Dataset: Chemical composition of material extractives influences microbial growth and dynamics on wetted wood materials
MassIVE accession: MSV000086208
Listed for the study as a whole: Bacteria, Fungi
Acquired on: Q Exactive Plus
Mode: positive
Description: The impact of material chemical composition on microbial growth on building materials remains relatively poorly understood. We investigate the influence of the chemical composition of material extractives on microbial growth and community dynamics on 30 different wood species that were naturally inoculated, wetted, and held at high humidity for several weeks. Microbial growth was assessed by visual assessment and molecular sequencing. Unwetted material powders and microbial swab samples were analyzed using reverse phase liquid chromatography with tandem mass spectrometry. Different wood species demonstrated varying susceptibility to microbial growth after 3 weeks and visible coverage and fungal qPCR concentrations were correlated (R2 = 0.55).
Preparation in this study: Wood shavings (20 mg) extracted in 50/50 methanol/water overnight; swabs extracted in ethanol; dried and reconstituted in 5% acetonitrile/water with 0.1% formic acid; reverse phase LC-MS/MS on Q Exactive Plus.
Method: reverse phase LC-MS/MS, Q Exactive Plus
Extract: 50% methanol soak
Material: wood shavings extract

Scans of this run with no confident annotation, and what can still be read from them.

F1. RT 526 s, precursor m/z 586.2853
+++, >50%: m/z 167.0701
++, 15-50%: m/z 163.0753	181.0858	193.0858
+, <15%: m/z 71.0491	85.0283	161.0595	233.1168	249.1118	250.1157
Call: [M+NH4]+ of C28H40O12; a weak lead is COc1cc(CC(CO)C(COC2OC(C)C(O)C(O)C2O)Cc2cc(OC)c(O)c(OC)c2)cc(OC)c1O or something close to it. Likely class: Lignan glycosides. Estimated probability 0.52.
Peak formulas, by exact mass: 249.1118: C14H17O4+; 233.1168: C14H17O3+; 193.0858: C11H13O3+; 181.0858: C10H13O3+; 167.0701: C9H11O3+; 163.0753: C10H11O2+; 161.0595: C10H9O2+; 85.0283: C4H5O2+; 71.0491: C4H7O+
Ranked candidates for C28H40O12 [M+NH4]+: COc1cc(CC(CO)C(COC2OC(C)C(O)C(O)C2O)Cc2cc(OC)c(O)c(OC)c2)cc(OC)c1O 0.35; something else 0.65

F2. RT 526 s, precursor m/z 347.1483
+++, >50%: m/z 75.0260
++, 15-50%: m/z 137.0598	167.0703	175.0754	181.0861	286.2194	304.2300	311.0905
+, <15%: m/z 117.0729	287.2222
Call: Ion formula probably C19H23O6+. Much of the strong signal is not assigned to this ion.

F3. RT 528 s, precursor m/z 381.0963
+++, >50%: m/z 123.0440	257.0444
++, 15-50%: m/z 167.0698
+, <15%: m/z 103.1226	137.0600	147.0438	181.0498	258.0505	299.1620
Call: Formula candidates: C21H17O7+ (88% of fragment height). Top candidate: [M+H]+ of C21H16O7. Under C21H17O7+: peaks explained: 257.0444 C14H9O5+, 181.0498 C9H9O4+, 167.0698 C9H11O3+, 147.0438 C9H7O2+, 137.0600 C8H9O2+, 123.0440 C7H7O2+. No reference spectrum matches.

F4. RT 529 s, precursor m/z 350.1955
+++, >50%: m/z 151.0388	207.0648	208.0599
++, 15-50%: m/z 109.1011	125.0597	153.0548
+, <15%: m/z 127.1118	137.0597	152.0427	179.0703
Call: Formula candidates: C19H28NO5+ (87% of fragment height). Under C19H28NO5+: fragment formulas: 208.0599 C10H10NO4+, 207.0648 C11H11O4+, 179.0703 C10H11O3+, 153.0548 C8H9O3+, 151.0388 C8H7O3+, 137.0597 C8H9O2+, 127.1118 C8H15O+, 125.0597 C7H9O2+, 109.1011 C8H13+. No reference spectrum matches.

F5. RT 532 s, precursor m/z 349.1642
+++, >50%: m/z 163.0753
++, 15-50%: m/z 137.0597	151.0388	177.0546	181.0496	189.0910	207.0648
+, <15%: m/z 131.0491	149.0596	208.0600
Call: Likely formula C19H24O6 ([M+H]+, ion C19H25O6+). Estimated probability 0.79.
Peak formulas, by exact mass: 207.0648: C11H11O4+; 189.0910: C12H13O2+; 181.0496: C9H9O4+; 177.0546: C10H9O3+; 163.0753: C10H11O2+; 151.0388: C8H7O3+; 149.0596: C9H9O2+; 137.0597: C8H9O2+; 131.0491: C9H7O+

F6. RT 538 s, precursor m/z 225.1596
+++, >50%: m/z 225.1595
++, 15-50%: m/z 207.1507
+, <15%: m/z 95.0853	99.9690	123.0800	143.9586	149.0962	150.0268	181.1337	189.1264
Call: Likely formula C12H20N2O2 ([M+H]+, ion C12H21N2O2+).

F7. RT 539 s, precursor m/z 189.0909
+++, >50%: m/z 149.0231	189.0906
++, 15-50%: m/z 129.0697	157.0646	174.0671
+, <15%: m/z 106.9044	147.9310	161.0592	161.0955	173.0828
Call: Ion formula C12H13O2+; adduct and structure open.

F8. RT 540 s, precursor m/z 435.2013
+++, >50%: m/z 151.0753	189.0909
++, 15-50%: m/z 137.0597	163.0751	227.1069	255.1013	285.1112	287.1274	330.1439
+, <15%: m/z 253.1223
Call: Ion formula probably C23H31O8+. Estimated probability 0.68.
Peak formulas, by exact mass: 330.1439: C19H22O5+•; 287.1274: C17H19O4+; 285.1112: C17H17O4+; 255.1013: C16H15O3+; 253.1223: C17H17O2+; 227.1069: C15H15O2+; 189.0909: C12H13O2+; 163.0751: C10H11O2+; 151.0753: C9H11O2+; 137.0597: C8H9O2+

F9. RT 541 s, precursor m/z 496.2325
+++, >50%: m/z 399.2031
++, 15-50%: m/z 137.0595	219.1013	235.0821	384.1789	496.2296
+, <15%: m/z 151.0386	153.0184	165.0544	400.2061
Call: Formula candidates: C28H34NO7+ (93% of fragment height). Under C28H34NO7+: main product ions: 384.1789 C22H26NO5+, 235.0821 C9H15O7+, 219.1013 C13H15O3+, 165.0544 C9H9O3+, 153.0184 C7H5O4+, 151.0386 C8H7O3+, 137.0595 C8H9O2+. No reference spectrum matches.

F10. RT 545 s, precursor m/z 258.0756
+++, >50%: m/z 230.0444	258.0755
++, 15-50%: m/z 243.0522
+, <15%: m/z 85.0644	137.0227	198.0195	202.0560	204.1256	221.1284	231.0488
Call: Ion formula probably C14H12NO4+. Estimated probability 0.69.
Peak formulas, by exact mass: 258.0755: precursor; 243.0522: C13H9NO4+•; 230.0444: C12H8NO4+

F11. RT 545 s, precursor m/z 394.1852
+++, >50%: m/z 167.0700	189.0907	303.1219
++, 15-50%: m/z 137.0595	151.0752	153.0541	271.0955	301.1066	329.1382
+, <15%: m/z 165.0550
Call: Ion formula probably C20H28NO7+. Estimated probability 0.89.
Peak formulas, by exact mass: 329.1382: C19H21O5+; 303.1219: C17H19O5+; 301.1066: C17H17O5+; 189.0907: C12H13O2+; 167.0700: C9H11O3+; 165.0550: C9H9O3+; 153.0541: C8H9O3+; 151.0752: C9H11O2+; 137.0595: C8H9O2+

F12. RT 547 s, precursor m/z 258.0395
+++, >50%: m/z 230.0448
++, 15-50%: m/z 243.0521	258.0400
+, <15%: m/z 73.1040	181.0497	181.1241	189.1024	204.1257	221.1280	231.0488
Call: Mass differences fit CO to 230.0448. Formula candidates: C13H8NO5+ (34% of fragment height). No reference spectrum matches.

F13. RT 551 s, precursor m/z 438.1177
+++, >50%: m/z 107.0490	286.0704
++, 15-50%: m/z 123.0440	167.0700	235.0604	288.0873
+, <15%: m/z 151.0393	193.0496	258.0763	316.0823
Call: Formula candidates: C23H20NO8+ (91% of fragment height); C15H24N3O10S+ (100% of fragment height). Under C23H20NO8+: peaks explained: 316.0823 C16H14NO6+, 288.0873 C15H14NO5+, 286.0704 C15H12NO5+, 258.0763 C14H12NO4+, 235.0604 C12H11O5+, 193.0496 C10H9O4+, 167.0700 C9H11O3+, 151.0393 C8H7O3+, 123.0440 C7H7O2+, 107.0490 C7H7O+. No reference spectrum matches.

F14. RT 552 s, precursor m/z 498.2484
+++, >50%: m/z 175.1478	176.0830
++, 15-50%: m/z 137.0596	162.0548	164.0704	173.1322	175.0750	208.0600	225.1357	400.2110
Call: Ion formula probably C28H36NO7+. Estimated probability 0.65.
Peak formulas, by exact mass: 400.2110: C23H30NO5+; 225.1357: C12H19NO3+•; 208.0600: C10H10NO4+; 176.0830: C11H12O2+•; 175.1478: C13H19+; 175.0750: C11H11O2+; 173.1322: C13H17+; 164.0704: C9H10NO2+; 162.0548: C9H8NO2+; 137.0596: C8H9O2+

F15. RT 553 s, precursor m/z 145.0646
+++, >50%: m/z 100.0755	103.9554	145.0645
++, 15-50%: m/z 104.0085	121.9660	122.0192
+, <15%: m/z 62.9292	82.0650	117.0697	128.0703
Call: Ion formula C10H9O+; adduct and structure open. Another ion of the same compound would help confirm this. Much of the strong signal is not assigned to this ion.

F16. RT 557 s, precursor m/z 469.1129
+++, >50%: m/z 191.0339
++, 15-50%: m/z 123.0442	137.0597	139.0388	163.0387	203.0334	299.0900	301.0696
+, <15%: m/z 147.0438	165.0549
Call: [M+H]+ of C24H20O10; a weak lead is O=C1CC(c2ccc(O)c(O)c2)c2c(O)cc3c(c2O1)CC(O)C(c1cc(O)c(O)c(O)c1)O3 or something close to it. Estimated probability 0.51.
Peak formulas, by exact mass: 301.0696: C16H13O6+; 299.0900: C17H15O5+; 203.0334: C11H7O4+; 191.0339: C10H7O4+; 165.0549: C9H9O3+; 163.0387: C9H7O3+; 147.0438: C9H7O2+; 139.0388: C7H7O3+; 137.0597: C8H9O2+; 123.0442: C7H7O2+

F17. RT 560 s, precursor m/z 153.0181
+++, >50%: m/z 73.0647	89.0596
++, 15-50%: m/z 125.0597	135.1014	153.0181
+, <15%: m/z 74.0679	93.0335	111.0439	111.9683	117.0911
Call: Ion formula probably C7H5O4+. Much of the strong signal is not assigned to this ion.

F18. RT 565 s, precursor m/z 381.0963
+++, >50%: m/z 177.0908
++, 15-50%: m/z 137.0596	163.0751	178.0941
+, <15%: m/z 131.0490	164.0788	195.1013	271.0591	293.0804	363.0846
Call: Ion formula probably C21H17O7+.

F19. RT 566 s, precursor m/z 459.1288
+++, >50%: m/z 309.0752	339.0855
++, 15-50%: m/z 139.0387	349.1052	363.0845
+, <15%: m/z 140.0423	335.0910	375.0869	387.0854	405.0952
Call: Ion formula probably C23H23O10+. Estimated probability 0.50.
Peak formulas, by exact mass: 405.0952: C23H17O7+; 387.0854: C23H15O6+; 375.0869: C22H15O6+; 363.0845: C21H15O6+; 349.1052: C21H17O5+; 339.0855: C19H15O6+; 335.0910: C20H15O5+; 309.0752: C18H13O5+; 139.0387: C7H7O3+

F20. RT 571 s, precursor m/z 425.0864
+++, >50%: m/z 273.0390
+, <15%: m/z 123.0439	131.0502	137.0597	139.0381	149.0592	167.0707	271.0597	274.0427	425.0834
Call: [M+H]+ of C22H16O9; a weak lead is O=c1oc2cc(O)c3c(c2c2cc(O)c(O)cc12)OC(c1ccc(O)c(O)c1)C(O)C3 or something close to it. Likely class: Flavonoids. Estimated probability 0.51.
Peak formulas, by exact mass: 425.0834: precursor; 273.0390: C14H9O6+; 271.0597: C15H11O5+
Ranked candidates for C22H16O9 [M+H]+: O=c1oc2cc(O)c3c(c2c2cc(O)c(O)cc12)OC(c1ccc(O)c(O)c1)C(O)C3 0.35; something else 0.65

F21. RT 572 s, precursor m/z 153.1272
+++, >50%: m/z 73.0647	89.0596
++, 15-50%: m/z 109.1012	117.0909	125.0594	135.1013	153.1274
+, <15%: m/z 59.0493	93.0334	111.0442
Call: Likely formula C10H16O ([M+H]+, ion C10H17O+).

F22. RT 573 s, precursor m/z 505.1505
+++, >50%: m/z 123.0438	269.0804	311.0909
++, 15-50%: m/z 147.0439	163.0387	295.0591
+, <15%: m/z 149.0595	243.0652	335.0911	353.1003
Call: Likely formula C28H24O9 ([M+H]+, ion C28H25O9+). Estimated probability 0.87.
Peak formulas, by exact mass: 353.1003: C20H17O6+; 335.0911: C20H15O5+; 311.0909: C18H15O5+; 295.0591: C17H11O5+; 269.0804: C16H13O4+; 243.0652: C14H11O4+; 163.0387: C9H7O3+; 149.0595: C9H9O2+; 147.0439: C9H7O2+; 123.0438: C7H7O2+

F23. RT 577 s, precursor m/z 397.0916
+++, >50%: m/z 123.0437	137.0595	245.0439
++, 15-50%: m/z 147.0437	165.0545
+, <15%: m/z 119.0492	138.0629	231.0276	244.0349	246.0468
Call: Likely formula C21H16O8 ([M+H]+, ion C21H17O8+). Estimated probability 0.88.
Peak formulas, by exact mass: 245.0439: C13H9O5+; 165.0545: C9H9O3+; 147.0437: C9H7O2+; 137.0595: C8H9O2+; 123.0437: C7H7O2+
Ranked candidates for C21H16O8 [M+H]+: Oc1ccc(C2Oc3c(c(O)cc4oc5cc(O)c(O)cc5c34)CC2O)cc1O 0.21; something else 0.79

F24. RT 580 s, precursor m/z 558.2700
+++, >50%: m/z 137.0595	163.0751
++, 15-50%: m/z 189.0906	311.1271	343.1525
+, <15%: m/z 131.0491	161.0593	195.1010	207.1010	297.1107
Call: [M+NH4]+ of C30H36O9; a weak lead is COc1cc(CC(CO)Oc2ccc(C3Oc4c(OC)cc(CCCO)cc4C3CO)cc2OC)ccc1O or something close to it. Estimated probability 0.52.
Peak formulas, by exact mass: 343.1525: C20H23O5+; 311.1271: C19H19O4+; 297.1107: C18H17O4+; 207.1010: C12H15O3+; 195.1010: C11H15O3+; 189.0906: C12H13O2+; 163.0751: C10H11O2+; 161.0593: C10H9O2+; 137.0595: C8H9O2+; 131.0491: C9H7O+
Ranked candidates for C30H36O9 [M+NH4]+: COc1cc(CC(CO)Oc2ccc(C3Oc4c(OC)cc(CCCO)cc4C3CO)cc2OC)ccc1O 0.35; COc1cc(CC(CO)C(CO)Cc2cc(OC)c3c(c2)C(CO)C(c2ccc(O)c(OC)c2)O3)ccc1O 0.05; something else 0.60

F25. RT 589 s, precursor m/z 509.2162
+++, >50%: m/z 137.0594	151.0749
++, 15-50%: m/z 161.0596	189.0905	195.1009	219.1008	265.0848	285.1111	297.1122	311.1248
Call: Likely formula C29H32O8 ([M+H]+, ion C29H33O8+). Estimated probability 0.82.
Peak formulas, by exact mass: 297.1122: C18H17O4+; 285.1111: C17H17O4+; 265.0848: C17H13O3+; 219.1008: C13H15O3+; 195.1009: C11H15O3+; 189.0905: C12H13O2+; 161.0596: C10H9O2+; 151.0749: C9H11O2+; 137.0594: C8H9O2+

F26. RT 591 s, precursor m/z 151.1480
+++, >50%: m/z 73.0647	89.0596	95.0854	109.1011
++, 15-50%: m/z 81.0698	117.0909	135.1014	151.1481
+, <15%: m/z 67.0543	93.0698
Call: Ion formula C11H19+; adduct and structure open.

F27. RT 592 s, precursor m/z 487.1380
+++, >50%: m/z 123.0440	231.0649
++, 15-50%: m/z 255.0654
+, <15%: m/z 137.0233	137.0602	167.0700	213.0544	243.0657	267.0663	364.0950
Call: Likely formula C28H22O8 ([M+H]+, ion C28H23O8+). Estimated probability 0.80.
Peak formulas, by exact mass: 267.0663: C16H11O4+; 255.0654: C15H11O4+; 243.0657: C14H11O4+; 231.0649: C13H11O4+; 213.0544: C13H9O3+; 167.0700: C9H11O3+; 137.0602: C8H9O2+; 137.0233: C7H5O3+; 123.0440: C7H7O2+
Ranked candidates for C28H22O8 [M+H]+: Oc1cc(O)cc(C2c3c(O)cc(O)cc3C3C(c4ccc(O)cc4O)Oc4cc(O)ccc4C23)c1 0.26; Oc1cc(O)c2c(c1)C1C(c3ccc(O)c(O)c3)c3c(O)cc(O)cc3C1C2c1ccc(O)c(O)c1 0.16; scirpusin B, Oc1cc(O)cc(C2c3c(C=Cc4ccc(O)c(O)c4)cc(O)cc3OC2c2ccc(O)c(O)c2)c1 0.11; Oc1ccc(C2Oc3cc(O)cc(O)c3C3C(c4cc(O)cc(O)c4)c4c(O)cc(O)cc4C23)cc1 0.04; something else 0.43

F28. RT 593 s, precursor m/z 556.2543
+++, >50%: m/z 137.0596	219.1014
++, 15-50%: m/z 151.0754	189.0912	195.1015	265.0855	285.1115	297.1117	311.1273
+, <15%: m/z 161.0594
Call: [M+NH4]+ of C30H34O9; a weak lead is COc1cc(C2Oc3c(OC)cc(C4Oc5c(OC)cc(CCCO)cc5C4CO)cc3C2CO)ccc1O or something close to it. Estimated probability 0.50.
Peak formulas, by exact mass: 311.1273: C19H19O4+; 297.1117: C18H17O4+; 285.1115: C17H17O4+; 265.0855: C17H13O3+; 219.1014: C13H15O3+; 195.1015: C11H15O3+; 189.0912: C12H13O2+; 161.0594: C10H9O2+; 151.0754: C9H11O2+; 137.0596: C8H9O2+
Ranked candidates for C30H34O9 [M+NH4]+: COc1cc(C2Oc3c(OC)cc(C4Oc5c(OC)cc(CCCO)cc5C4CO)cc3C2CO)ccc1O 0.29; something else 0.71

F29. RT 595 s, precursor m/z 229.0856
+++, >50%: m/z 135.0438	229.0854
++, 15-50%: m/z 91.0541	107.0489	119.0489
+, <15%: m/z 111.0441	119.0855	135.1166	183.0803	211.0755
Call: [M+H]+ of C14H12O3; a weak lead is O=C1C=C(C=Cc2ccc(O)cc2)C=C(O)C1 or something close to it. Estimated probability 0.52.
Peak formulas, by exact mass: 229.0854: precursor; 211.0755: C14H11O2+; 183.0803: C13H11O+; 135.0438: C8H7O2+; 119.0489: C8H7O+; 111.0441: C6H7O2+; 107.0489: C7H7O+; 91.0541: C7H7+
Ranked candidates for C14H12O3 [M+H]+: O=C1C=C(C=Cc2ccc(O)cc2)C=C(O)C1 0.43; something else 0.57

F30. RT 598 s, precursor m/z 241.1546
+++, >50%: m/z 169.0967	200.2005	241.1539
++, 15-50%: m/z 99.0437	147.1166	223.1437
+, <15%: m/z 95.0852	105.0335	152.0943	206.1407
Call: Ion formula probably C12H21N2O3+. Estimated probability 0.65.
Peak formulas, by exact mass: 241.1539: precursor; 223.1437: C12H19N2O2+; 206.1407: C12H18N2O+•; 169.0967: C8H13N2O2+; 152.0943: C8H12N2O+•; 147.1166: C11H15+; 105.0335: C7H5O+; 99.0437: C5H7O2+; 95.0852: C7H11+
